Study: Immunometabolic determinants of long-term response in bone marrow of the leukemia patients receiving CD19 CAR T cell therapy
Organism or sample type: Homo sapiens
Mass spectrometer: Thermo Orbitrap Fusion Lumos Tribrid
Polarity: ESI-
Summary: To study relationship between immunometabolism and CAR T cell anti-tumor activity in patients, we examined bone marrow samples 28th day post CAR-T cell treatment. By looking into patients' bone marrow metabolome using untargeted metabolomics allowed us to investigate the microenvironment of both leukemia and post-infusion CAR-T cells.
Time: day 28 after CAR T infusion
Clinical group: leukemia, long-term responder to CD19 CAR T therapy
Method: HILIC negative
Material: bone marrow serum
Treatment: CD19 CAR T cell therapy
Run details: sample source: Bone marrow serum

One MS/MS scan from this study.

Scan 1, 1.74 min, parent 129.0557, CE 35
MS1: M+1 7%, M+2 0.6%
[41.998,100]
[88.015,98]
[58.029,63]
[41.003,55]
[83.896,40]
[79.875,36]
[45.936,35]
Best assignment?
Best ion formula, uncertain: C6H9O3-. Some main peaks are unassigned, so the spectrum may be mixed.
